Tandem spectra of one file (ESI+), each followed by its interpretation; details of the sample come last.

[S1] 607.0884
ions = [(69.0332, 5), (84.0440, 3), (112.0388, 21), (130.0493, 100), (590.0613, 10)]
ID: Mass differences fit NH3 to 590.0613. Ranked ion formulas (unconfirmed): C21H23N2O19+ (score 0.77, explains 100%). Under C21H23N2O19+: fragments: 590.0613 C21H20NO19+, 130.0493 C5H8NO3+, 112.0388 C5H6NO2+, 69.0332 C4H5O+. Observed at 15.1 min.

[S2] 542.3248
ions = [(71.0724, 1), (71.0854, 2), (85.1007, 3), (86.0961, 23, "C5H12N+"), (88.1119, 1), (89.0594, 10), (95.0853, 2), (101.0593, 2), (104.1066, 17, "C5H14NO+"), (133.0853, 7), (146.9812, 100, "C2H5NaO4P+"), (177.1110, 2), (184.0726, 10), (284.2755, 1), (337.2732, 39, "C21H37O3+"), (359.2549, 10, "C21H36NaO3+"), (483.2471, 55, "C23H41NaO7P+"), (542.3211, 16, "precursor")]
ID: Ion C26H50NNaO7P+, likely [M+Na]+ of C26H50NO7P; structure open. Likely class: Glycerophospholipids. Observed at 15.1 min.

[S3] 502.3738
ions = [(71.0854, 16, "C5H11+"), (89.0595, 85), (121.0645, 29, "C8H9O+"), (122.0677, 12), (133.0857, 72), (134.0891, 25), (165.0907, 44, "C10H13O2+"), (166.0941, 21), (177.1119, 20), (204.1828, 16), (209.1170, 16, "C12H17O3+"), (248.2094, 19), (291.2318, 20), (292.2355, 37), (359.2065, 24, "C18H31O7+"), (360.2097, 44), (362.2776, 100), (486.3524, 14)]
ID: Ion C27H52NO7+, likely [M+NH4]+ of C27H48O7; structure open. Observed at 15.1 min.
Structure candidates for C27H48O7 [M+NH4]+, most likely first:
  CCCCCCC(C)(C)c1ccc(OCCOCCOCCOCCOCCOCCO)cc1: 8%
  CCCCCCCCCc1ccc(OCCOCCOCCOCCOCCOCCO)cc1: 6%
  none of these: 86%

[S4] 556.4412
ions = [(71.0855, 9, "C5H11+"), (84.0583, 3), (85.1009, 8, "C6H13+"), (87.0441, 6, "C4H7O2+"), (89.0595, 100, "C4H9O2+"), (90.0628, 11), (133.0857, 91, "C6H13O3+"), (134.0889, 24), (175.0962, 3), (177.1119, 24, "C8H17O4+"), (178.1150, 12), (221.1390, 4), (239.1470, 4), (283.1741, 5, "C12H27O7+"), (284.1782, 7), (371.2284, 14), (372.2311, 24)]
ID: Likely Octaethylene glycol monododecyl ether, CCCCCCCCCCCCOCCOCCOCCOCCOCCOCCOCCOCCO or a close isomer (C28H58O9, [M+NH4]+). Likely class: Organooxygen compounds. Observed at 15.1 min.
Structure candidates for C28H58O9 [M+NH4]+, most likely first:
  Octaethylene glycol monododecyl ether, CCCCCCCCCCCCOCCOCCOCCOCCOCCOCCOCCOCCO: 73%
  none of these: 27%

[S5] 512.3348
ions = [(71.0853, 7, "C5H11+"), (85.1009, 6, "C6H13+"), (86.0961, 7, "C5H12N+"), (89.0592, 96, "C4H9O2+"), (90.0627, 20), (104.1065, 55, "C5H14NO+"), (105.1100, 16), (133.0853, 100, "C6H13O3+"), (134.0886, 30), (177.1115, 24, "C8H17O4+"), (178.1148, 11), (184.0724, 48, "C5H15NO4P+"), (185.0759, 10), (201.1103, 4), (239.1481, 6), (327.2002, 34), (328.2040, 34), (495.3257, 5)]
ID: A weak lead: LPC 16:0;O, C24H50NO8P, [M+H]+. Observed at 15.1 min.

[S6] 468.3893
ions = [(57.0695, 4), (71.0852, 7, "C5H11+"), (85.1007, 5, "C6H13+"), (89.0593, 100), (90.0626, 16), (102.0914, 5), (104.1065, 11), (133.0854, 71), (134.0888, 21), (177.1115, 16), (178.1152, 10), (184.0727, 19), (195.1217, 9, "C8H19O5+"), (239.1474, 6, "C10H23O6+"), (283.1747, 40, "C12H27O7+"), (284.1780, 35), (335.2355, 4)]
ID: Ion C24H54NO7+, likely [M+NH4]+ of C24H50O7; structure open. Likely class: Organooxygen compounds. Observed at 15.1 min.
Structure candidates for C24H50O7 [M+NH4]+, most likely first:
  Hexaethylene glycol monododecyl ether, CCCCCCCCCCCCOCCOCCOCCOCCOCCOCCO: 12%
  CCCCCCCCCCC(C)OCCOCCOCCOCCOCCOCCO (in silico): 6%
  CCCCCCCC(CCCC)OCCOCCOCCOCCOCCOCCO: 6%
  CCCCCCCCCC(CC)OCCOCCOCCOCCOCCOCCO (in silico): 3%
  none of these: 73%

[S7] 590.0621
ions = [(71.0490, 49, "C4H7O+"), (71.0854, 7, "C5H11+"), (89.0594, 39, "C4H9O2+"), (90.0628, 10), (114.0546, 100, "C5H8NO2+"), (121.0646, 7, "C8H9O+"), (130.0496, 14, "C5H8NO3+"), (131.0530, 10), (132.0541, 8), (133.0856, 37), (134.0889, 12), (165.0907, 7, "C10H13O2+"), (177.1116, 8), (247.2049, 7), (291.2318, 12), (292.2348, 13), (293.2383, 11), (575.4054, 7)]
ID: Ion formula probably C21H20NO19+. Observed at 15.1 min.

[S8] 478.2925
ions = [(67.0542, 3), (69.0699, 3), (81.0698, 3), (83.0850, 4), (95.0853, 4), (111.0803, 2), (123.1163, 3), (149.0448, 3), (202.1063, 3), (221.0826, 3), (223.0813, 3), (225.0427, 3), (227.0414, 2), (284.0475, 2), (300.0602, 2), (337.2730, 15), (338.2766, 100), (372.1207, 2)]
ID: Ion formula probably C23H45NO7P+. Observed at 15.1 min.

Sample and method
Source: Homo sapiens
Mass spectrometer: Orbitrap Eclipse
Study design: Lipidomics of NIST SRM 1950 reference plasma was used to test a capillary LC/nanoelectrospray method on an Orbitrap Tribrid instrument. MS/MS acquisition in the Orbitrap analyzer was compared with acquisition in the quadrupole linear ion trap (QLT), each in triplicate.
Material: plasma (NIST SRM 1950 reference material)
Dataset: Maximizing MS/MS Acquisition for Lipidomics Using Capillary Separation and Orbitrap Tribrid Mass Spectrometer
Tags: lipidomics, nanoLC, tribrid instrument
